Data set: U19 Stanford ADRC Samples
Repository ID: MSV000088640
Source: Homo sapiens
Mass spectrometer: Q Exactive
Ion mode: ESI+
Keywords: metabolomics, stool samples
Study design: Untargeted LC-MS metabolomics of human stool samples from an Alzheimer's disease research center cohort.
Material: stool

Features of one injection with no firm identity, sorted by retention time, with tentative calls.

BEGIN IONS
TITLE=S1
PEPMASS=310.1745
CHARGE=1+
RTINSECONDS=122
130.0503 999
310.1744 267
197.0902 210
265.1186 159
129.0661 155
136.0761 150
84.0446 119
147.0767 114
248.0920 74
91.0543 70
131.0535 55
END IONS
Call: C13H25N3NaO4+; most likely C13H25N3O4 as [M+Na]+. No structure assigned. A better scan would help confirm this.
Ranked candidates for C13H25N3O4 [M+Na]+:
Ile-Gly-Val, CCC(C)C(N)C(=O)NCC(=O)NC(C(=O)O)C(C)C (0.12)
other (0.88)
Assigned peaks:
m/z 84.0446 C4H6NO+
m/z 91.0543 C7H7+
m/z 129.0661 C5H9N2O2+
m/z 130.0503 C5H8NO3+
m/z 136.0761 C8H10NO+
m/z 147.0767 C5H11N2O3+
m/z 197.0902 C7H14N2NaO3+
m/z 310.1744 precursor

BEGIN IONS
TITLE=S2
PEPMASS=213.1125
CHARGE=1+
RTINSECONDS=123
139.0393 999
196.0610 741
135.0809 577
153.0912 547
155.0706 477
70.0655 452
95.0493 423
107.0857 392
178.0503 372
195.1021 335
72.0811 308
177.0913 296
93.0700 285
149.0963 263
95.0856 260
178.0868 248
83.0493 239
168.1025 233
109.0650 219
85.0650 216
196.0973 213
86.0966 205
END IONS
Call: Precursor loses H2O to 195.1021, 2 H2O to 177.0913, C2H4O2 to 153.0912, CH2O2 + H2O to 149.0963. Fragments with one fitting formula: 168.1025 C9H14NO2+, 155.0706 C8H11O3+, 149.0963 C10H13O+, 139.0393 C7H7O3+, 135.0809 C9H11O+, 109.0650 C7H9O+, 107.0857 C8H11+, 95.0856 C7H11+, 95.0493 C6H7O+, 93.0700 C7H9+, 85.0650 C5H9O+, 83.0493 C5H7O+, 72.0811 C4H10N+, 70.0655 C4H8N+. Formula: undetermined. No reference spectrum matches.

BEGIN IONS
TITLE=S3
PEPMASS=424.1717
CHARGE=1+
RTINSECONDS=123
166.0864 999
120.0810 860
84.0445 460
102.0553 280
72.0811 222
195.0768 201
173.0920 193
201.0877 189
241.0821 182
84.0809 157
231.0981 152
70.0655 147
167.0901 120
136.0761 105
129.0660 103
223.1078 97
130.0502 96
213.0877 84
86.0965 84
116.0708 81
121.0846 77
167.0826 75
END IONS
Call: [M+H]+ of C19H25N3O8; a weak lead is Glu-Glu-Phe, NC(CCC(=O)O)C(=O)NC(CCC(=O)O)C(=O)NC(Cc1ccccc1)C(=O)O or something close to it. Likely class: Polypeptides.
Ranked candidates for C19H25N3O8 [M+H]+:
Glu-Glu-Phe, NC(CCC(=O)O)C(=O)NC(CCC(=O)O)C(=O)NC(Cc1ccccc1)C(=O)O (0.63)
other (0.37)
Assigned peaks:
m/z 70.0655 C4H8N+
m/z 72.0811 C4H10N+
m/z 84.0445 C4H6NO+
m/z 84.0809 C5H10N+
m/z 86.0965 C5H12N+
m/z 102.0553 C4H8NO2+
m/z 116.0708 C5H10NO2+
m/z 120.0810 C8H10N+
m/z 129.0660 C5H9N2O2+
m/z 130.0502 C5H8NO3+
m/z 136.0761 C8H10NO+
m/z 166.0864 C9H12NO2+
m/z 167.0826 C8H11N2O2+
m/z 173.0920 C7H13N2O3+
m/z 195.0768 C9H11N2O3+
m/z 201.0877 C8H13N2O4+
m/z 213.0877 C9H13N2O4+
m/z 223.1078 C11H15N2O3+
m/z 231.0981 C9H15N2O5+
m/z 241.0821 C10H13N2O5+

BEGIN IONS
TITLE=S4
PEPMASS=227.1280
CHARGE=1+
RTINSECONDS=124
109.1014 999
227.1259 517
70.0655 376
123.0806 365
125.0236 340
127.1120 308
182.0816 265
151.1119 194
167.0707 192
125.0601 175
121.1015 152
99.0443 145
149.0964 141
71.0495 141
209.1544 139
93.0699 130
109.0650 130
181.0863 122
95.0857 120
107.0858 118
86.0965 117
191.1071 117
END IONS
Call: Precursor loses 2 H2O to 191.1071, C2H6O to 181.0863, C5H8O4 to 95.0857. Fragments with one fitting formula: 167.0707 C9H11O3+, 151.1119 C10H15O+, 149.0964 C10H13O+, 127.1120 C8H15O+, 125.0601 C7H9O2+, 125.0236 C6H5O3+, 123.0806 C8H11O+, 121.1015 C9H13+, 109.1014 C8H13+, 109.0650 C7H9O+, 107.0858 C8H11+, 99.0443 C5H7O2+, 95.0857 C7H11+, 93.0699 C7H9+, 86.0965 C5H12N+, 71.0495 C4H7O+, 70.0655 C4H8N+. Formula: undetermined. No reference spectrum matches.

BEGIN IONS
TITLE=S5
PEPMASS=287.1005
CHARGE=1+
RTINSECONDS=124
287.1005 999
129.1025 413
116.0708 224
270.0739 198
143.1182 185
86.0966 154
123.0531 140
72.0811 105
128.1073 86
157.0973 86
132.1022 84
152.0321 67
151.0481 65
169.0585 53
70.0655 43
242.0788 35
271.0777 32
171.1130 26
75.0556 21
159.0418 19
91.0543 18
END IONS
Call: Tentatively Phenylacetylglutamine, NC(=O)CCC(NC(=O)Cc1ccccc1)C(=O)O (C13H16N2O4, [M+Na]+). Likely class: Carboxylic acids and derivatives.
Ranked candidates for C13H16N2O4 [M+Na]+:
Phenylacetylglutamine, NC(=O)CCC(NC(=O)Cc1ccccc1)C(=O)O (0.65)
other (0.35)
Assigned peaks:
m/z 70.0655 C4H8N+
m/z 72.0811 C4H10N+
m/z 75.0556 C2H7N2O+
m/z 86.0966 C5H12N+
m/z 91.0543 C7H7+
m/z 116.0708 C5H10NO2+
m/z 123.0531 C4H8N2NaO+
m/z 128.1073 C7H14NO+
m/z 129.1025 C6H13N2O+
m/z 151.0481 C5H8N2NaO2+
m/z 152.0321 C5H7NNaO3+
m/z 157.0973 C7H13N2O2+
m/z 159.0418 C8H8NaO2+
m/z 169.0585 C5H10N2NaO3+
m/z 242.0788 C12H13NNaO3+ (loss of CH3NO)
m/z 270.0739 C13H13NNaO4+ (loss of NH3)
m/z 287.1005 precursor

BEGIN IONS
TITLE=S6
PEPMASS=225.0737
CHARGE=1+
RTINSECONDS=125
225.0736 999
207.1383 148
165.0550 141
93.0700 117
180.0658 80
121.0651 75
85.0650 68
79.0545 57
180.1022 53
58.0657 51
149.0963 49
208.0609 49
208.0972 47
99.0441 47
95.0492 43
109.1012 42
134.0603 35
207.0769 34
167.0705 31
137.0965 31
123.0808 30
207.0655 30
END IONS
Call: C9H14NaO5+; most likely C9H14O5 as [M+Na]+. No structure assigned.
Assigned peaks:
m/z 79.0545 C6H7+
m/z 85.0650 C5H9O+
m/z 93.0700 C7H9+
m/z 95.0492 C6H7O+
m/z 99.0441 C5H7O2+
m/z 121.0651 C8H9O+
m/z 123.0808 C8H11O+
m/z 165.0550 C9H9O3+ (loss of H5NaO2)
m/z 167.0705 C9H11O3+ (loss of H3NaO2)
m/z 225.0736 precursor

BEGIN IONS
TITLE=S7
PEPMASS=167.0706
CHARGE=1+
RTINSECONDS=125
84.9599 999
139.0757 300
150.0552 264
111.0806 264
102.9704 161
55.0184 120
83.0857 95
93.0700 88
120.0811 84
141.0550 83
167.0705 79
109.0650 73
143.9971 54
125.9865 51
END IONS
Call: Ion formula C9H11O3+; adduct and structure open. Possibly formed in the source. Much of the strong signal is not assigned to this ion.

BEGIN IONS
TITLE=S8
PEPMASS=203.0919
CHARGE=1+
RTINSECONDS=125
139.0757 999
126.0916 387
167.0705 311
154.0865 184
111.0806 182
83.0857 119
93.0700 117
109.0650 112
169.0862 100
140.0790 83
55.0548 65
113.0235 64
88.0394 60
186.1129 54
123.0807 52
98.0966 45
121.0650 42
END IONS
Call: Best ion formula, uncertain: C9H15O5+.
Assigned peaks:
m/z 55.0548 C4H7+
m/z 83.0857 C6H11+
m/z 93.0700 C7H9+
m/z 109.0650 C7H9O+ (loss of C2H6O4)
m/z 111.0806 C7H11O+ (loss of C2H4O4)
m/z 113.0235 C5H5O3+ (loss of C4H10O2)
m/z 121.0650 C8H9O+ (loss of CH6O4)
m/z 123.0807 C8H11O+ (loss of CH4O4)
m/z 139.0757 C8H11O2+ (loss of CH2O2 + H2O)
m/z 167.0705 C9H11O3+ (loss of 2 H2O)

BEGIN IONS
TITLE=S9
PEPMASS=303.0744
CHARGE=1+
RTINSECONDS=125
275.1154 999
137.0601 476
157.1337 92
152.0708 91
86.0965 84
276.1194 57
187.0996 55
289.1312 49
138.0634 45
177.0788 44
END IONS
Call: Best ion formula, uncertain: C13H16KN2O4+. This ion alone may not settle the call. Much of the strong signal is not assigned to this ion.

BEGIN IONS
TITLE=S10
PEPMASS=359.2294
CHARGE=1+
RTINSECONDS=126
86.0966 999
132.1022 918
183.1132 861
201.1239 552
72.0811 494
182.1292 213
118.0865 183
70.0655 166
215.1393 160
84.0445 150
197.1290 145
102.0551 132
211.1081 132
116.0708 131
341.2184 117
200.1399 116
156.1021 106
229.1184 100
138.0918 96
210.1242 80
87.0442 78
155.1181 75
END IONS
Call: [M+H]+ of C16H30N4O5; a weak lead is Gln-Val-Leu, CC(C)CC(NC(=O)C(NC(=O)C(N)CCC(N)=O)C(C)C)C(=O)O or something close to it.
Ranked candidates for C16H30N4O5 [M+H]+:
Gln-Val-Leu, CC(C)CC(NC(=O)C(NC(=O)C(N)CCC(N)=O)C(C)C)C(=O)O (0.33)
Gln-Val-Ile, CCC(C)C(NC(=O)C(NC(=O)C(N)CCC(N)=O)C(C)C)C(=O)O (0.12)
other (0.55)
Assigned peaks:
m/z 70.0655 C4H8N+
m/z 72.0811 C4H10N+
m/z 84.0445 C4H6NO+
m/z 86.0966 C5H12N+
m/z 87.0442 C4H7O2+
m/z 102.0551 C4H8NO2+
m/z 116.0708 C5H10NO2+
m/z 118.0865 C5H12NO2+
m/z 132.1022 C6H14NO2+
m/z 138.0918 C8H12NO+
m/z 155.1181 C8H15N2O+
m/z 156.1021 C8H14NO2+
m/z 182.1292 C9H16N3O+
m/z 183.1132 C9H15N2O2+
m/z 197.1290 C10H17N2O2+
m/z 200.1399 C9H18N3O2+
m/z 201.1239 C9H17N2O3+
m/z 210.1242 C10H16N3O2+
m/z 211.1081 C10H15N2O3+
m/z 215.1393 C10H19N2O3+
m/z 229.1184 C10H17N2O4+
m/z 341.2184 C16H29N4O4+ (loss of H2O)

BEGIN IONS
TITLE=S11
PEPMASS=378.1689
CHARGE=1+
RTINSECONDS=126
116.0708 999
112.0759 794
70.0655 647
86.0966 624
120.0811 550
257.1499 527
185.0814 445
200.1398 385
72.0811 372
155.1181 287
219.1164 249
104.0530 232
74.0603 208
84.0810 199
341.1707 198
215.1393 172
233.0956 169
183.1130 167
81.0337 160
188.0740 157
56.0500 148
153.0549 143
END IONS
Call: Fragments with one fitting formula: 155.1181 C8H15N2O+, 153.0549 C8H9O3+, 120.0811 C8H10N+, 116.0708 C5H10NO2+, 112.0759 C6H10NO+, 86.0966 C5H12N+, 84.0810 C5H10N+, 81.0337 C5H5O+, 74.0603 C3H8NO+, 72.0811 C4H10N+, 70.0655 C4H8N+, 56.0500 C3H6N+. Formula: undetermined. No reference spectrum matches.

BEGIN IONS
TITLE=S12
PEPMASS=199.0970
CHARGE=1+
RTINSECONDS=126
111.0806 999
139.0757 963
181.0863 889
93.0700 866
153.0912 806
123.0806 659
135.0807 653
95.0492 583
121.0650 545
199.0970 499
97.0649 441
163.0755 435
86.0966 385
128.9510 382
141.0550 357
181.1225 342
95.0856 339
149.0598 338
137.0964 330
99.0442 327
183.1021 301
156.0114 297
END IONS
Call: Precursor loses H2O to 181.0863, CH2O2 to 153.0912, C2H4O2 to 139.0757, CH2O2 + H2O to 135.0807. Fragments with one fitting formula: 141.0550 C7H9O3+, 139.0757 C8H11O2+, 137.0964 C9H13O+, 135.0807 C9H11O+, 123.0806 C8H11O+, 121.0650 C8H9O+, 111.0806 C7H11O+, 99.0442 C5H7O2+, 97.0649 C6H9O+, 95.0856 C7H11+, 95.0492 C6H7O+, 93.0700 C7H9+. Formula: undetermined. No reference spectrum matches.

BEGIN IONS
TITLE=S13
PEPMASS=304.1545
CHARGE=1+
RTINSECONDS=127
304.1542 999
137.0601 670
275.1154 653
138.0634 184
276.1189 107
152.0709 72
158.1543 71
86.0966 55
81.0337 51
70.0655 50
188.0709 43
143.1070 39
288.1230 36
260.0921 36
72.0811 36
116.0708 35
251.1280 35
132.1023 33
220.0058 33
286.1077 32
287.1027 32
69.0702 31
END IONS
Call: C17H22NO4+; most likely C17H21NO4 as [M+H]+. No structure assigned.
Assigned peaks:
m/z 69.0702 C5H9+
m/z 70.0655 C4H8N+
m/z 72.0811 C4H10N+
m/z 81.0337 C5H5O+
m/z 86.0966 C5H12N+
m/z 116.0708 C5H10NO2+
m/z 132.1023 C6H14NO2+
m/z 137.0601 C8H9O2+
m/z 143.1070 C8H15O2+
m/z 152.0709 C8H10NO2+
m/z 188.0709 C11H10NO2+
m/z 251.1280 C14H19O4+ (loss of C3H3N)
m/z 260.0921 C14H14NO4+ (loss of C3H8)
m/z 275.1154 C15H17NO4+•
m/z 288.1230 C16H18NO4+ (loss of CH4)
m/z 304.1542 precursor

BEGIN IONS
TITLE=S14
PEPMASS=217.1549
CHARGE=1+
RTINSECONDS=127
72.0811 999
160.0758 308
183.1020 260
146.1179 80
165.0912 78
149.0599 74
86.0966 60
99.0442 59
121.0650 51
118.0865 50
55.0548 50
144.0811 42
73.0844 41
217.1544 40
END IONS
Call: C10H21N2O3+; most likely C10H20N2O3 as [M+H]+. No structure assigned. Likely class: Carboxylic acids and derivatives.
Assigned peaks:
m/z 55.0548 C4H7+
m/z 72.0811 C4H10N+
m/z 86.0966 C5H12N+
m/z 99.0442 C5H7O2+
m/z 118.0865 C5H12NO2+ (loss of C5H9NO)
m/z 121.0650 C8H9O+ (loss of C2H12N2O2)
m/z 146.1179 C7H16NO2+ (loss of C3H5NO)
m/z 217.1544 precursor

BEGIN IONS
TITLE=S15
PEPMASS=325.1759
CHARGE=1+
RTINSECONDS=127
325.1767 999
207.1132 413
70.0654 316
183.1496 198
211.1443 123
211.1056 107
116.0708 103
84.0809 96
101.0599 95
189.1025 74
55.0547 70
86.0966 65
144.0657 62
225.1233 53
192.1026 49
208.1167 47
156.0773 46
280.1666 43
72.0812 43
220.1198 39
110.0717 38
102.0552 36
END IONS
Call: Best ion formula, uncertain: C16H25N2O5+. A better scan would help confirm this.
Assigned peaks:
m/z 55.0547 C4H7+
m/z 70.0654 C4H8N+
m/z 72.0812 C4H10N+
m/z 84.0809 C5H10N+
m/z 86.0966 C5H12N+
m/z 101.0599 C5H9O2+
m/z 102.0552 C4H8NO2+
m/z 116.0708 C5H10NO2+
m/z 144.0657 C6H10NO3+
m/z 183.1496 C10H19N2O+
m/z 189.1025 C11H13N2O+
m/z 192.1026 C11H14NO2+
m/z 207.1132 C11H15N2O2+
m/z 211.1443 C11H19N2O2+
m/z 225.1233 C11H17N2O3+
m/z 325.1767 precursor

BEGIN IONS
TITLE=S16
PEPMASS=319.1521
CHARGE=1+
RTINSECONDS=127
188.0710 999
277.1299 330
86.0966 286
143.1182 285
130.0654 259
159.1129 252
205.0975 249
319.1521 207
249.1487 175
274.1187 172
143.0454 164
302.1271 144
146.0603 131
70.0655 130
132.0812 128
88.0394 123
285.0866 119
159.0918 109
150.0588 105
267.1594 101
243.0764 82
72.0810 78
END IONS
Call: Best ion formula, uncertain: C14H19N6O3+. A better scan would help confirm this.
Assigned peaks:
m/z 70.0655 C4H8N+
m/z 72.0810 C4H10N+
m/z 86.0966 C5H12N+
m/z 88.0394 C3H6NO2+
m/z 130.0654 C9H8N+
m/z 132.0812 C9H10N+
m/z 143.0454 C5H7N2O3+
m/z 143.1182 C7H15N2O+
m/z 146.0603 C9H8NO+
m/z 159.0918 C10H11N2+
m/z 159.1129 C7H15N2O2+
m/z 188.0710 C11H10NO2+
m/z 205.0975 C11H13N2O2+
m/z 277.1299 C13H17N4O3+ (loss of CH2N2)
m/z 319.1521 precursor

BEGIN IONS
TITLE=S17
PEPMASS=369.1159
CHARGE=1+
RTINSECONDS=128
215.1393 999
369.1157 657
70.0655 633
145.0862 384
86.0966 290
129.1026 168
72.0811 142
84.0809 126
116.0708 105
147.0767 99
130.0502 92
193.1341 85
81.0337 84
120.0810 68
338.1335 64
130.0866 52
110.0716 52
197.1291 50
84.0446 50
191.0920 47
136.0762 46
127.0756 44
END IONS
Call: Fragments with one fitting formula: 147.0767 C5H11N2O3+, 145.0862 C7H13O3+, 130.0866 C6H12NO2+, 130.0502 C5H8NO3+, 129.1026 C6H13N2O+, 120.0810 C8H10N+, 116.0708 C5H10NO2+, 110.0716 C5H8N3+, 86.0966 C5H12N+, 84.0809 C5H10N+, 81.0337 C5H5O+, 72.0811 C4H10N+, 70.0655 C4H8N+. Candidate ion formulas, none certain: C13H25N2O6S2+, score 0.09. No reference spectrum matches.

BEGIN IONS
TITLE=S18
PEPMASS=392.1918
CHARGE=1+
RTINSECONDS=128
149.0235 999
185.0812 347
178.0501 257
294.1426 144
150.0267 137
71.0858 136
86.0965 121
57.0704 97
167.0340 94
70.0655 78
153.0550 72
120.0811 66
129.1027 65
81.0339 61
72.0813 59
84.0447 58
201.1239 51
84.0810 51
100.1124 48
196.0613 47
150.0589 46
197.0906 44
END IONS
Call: Best ion formula, uncertain: C17H30NO9+.
Assigned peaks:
m/z 57.0704 C4H9+
m/z 71.0858 C5H11+
m/z 81.0339 C5H5O+
m/z 149.0235 C8H5O3+
m/z 153.0550 C8H9O3+
m/z 167.0340 C8H7O4+
m/z 178.0501 C9H8NO3+
m/z 185.0812 C9H13O4+
m/z 196.0613 C9H10NO4+

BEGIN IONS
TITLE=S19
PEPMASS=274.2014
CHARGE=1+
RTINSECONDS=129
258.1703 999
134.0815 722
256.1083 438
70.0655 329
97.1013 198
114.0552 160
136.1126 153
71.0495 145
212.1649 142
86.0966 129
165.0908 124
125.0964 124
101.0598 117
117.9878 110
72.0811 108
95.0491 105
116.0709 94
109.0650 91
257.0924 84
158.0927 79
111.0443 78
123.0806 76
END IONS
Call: C14H28NO4+; most likely C14H27NO4 as [M+H]+. No structure assigned.
Assigned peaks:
m/z 70.0655 C4H8N+
m/z 71.0495 C4H7O+
m/z 72.0811 C4H10N+
m/z 86.0966 C5H12N+
m/z 95.0491 C6H7O+
m/z 97.1013 C7H13+
m/z 101.0598 C5H9O2+
m/z 109.0650 C7H9O+
m/z 111.0443 C6H7O2+
m/z 114.0552 C5H8NO2+
m/z 116.0709 C5H10NO2+
m/z 123.0806 C8H11O+
m/z 125.0964 C8H13O+
m/z 134.0815 C5H12NO3+
m/z 136.1126 C9H14N+
m/z 212.1649 C12H22NO2+ (loss of C2H6O2)
m/z 258.1703 C13H24NO4+ (loss of CH4)

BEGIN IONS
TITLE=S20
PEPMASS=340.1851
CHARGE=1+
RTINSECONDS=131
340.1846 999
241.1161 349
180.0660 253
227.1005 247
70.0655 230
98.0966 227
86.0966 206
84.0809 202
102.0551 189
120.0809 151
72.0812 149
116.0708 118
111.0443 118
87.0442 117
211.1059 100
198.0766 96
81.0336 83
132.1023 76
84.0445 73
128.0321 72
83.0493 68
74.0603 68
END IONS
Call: C14H27N3NaO5+; most likely C14H27N3O5 as [M+Na]+. No structure assigned. A better scan would help confirm this.
Assigned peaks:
m/z 70.0655 C4H8N+
m/z 72.0812 C4H10N+
m/z 74.0603 C3H8NO+
m/z 81.0336 C5H5O+
m/z 83.0493 C5H7O+
m/z 84.0445 C4H6NO+
m/z 84.0809 C5H10N+
m/z 86.0966 C5H12N+
m/z 87.0442 C4H7O2+
m/z 98.0966 C6H12N+
m/z 102.0551 C4H8NO2+
m/z 111.0443 C6H7O2+
m/z 116.0708 C5H10NO2+
m/z 120.0809 C8H10N+
m/z 128.0321 C3H7NNaO3+
m/z 132.1023 C6H14NO2+
m/z 180.0660 C9H10NO3+
m/z 198.0766 C9H12NO4+
m/z 211.1059 C8H16N2NaO3+
m/z 227.1005 C8H16N2NaO4+
m/z 241.1161 C9H18N2NaO4+ (loss of C5H9NO)
m/z 340.1846 precursor

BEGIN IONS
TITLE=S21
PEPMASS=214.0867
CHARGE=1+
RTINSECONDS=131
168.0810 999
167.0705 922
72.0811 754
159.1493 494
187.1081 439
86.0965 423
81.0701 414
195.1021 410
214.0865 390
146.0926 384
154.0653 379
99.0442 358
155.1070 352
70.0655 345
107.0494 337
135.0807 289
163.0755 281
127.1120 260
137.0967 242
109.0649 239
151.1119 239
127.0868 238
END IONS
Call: Best ion formula, uncertain: C13H12NO2+.

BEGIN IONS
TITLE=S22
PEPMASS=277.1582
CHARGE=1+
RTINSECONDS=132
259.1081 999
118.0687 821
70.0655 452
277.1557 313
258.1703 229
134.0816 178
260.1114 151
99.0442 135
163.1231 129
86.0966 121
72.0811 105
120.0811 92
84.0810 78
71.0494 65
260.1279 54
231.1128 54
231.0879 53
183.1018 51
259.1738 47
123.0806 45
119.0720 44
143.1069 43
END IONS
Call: Best ion formula, uncertain: C12H25N2O3S+. Likely class: Carboxylic acids and derivatives.
Assigned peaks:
m/z 70.0655 C4H8N+
m/z 71.0494 C4H7O+
m/z 72.0811 C4H10N+
m/z 84.0810 C5H10N+
m/z 86.0966 C5H12N+
m/z 99.0442 C5H7O2+
m/z 118.0687 C5H12NS+
m/z 120.0811 C8H10N+
m/z 123.0806 C8H11O+
m/z 134.0816 C5H12NO3+
m/z 143.1069 C8H15O2+
m/z 163.1231 C10H15N2+
m/z 183.1018 C10H15O3+ (loss of C2H10N2S)
m/z 277.1557 precursor
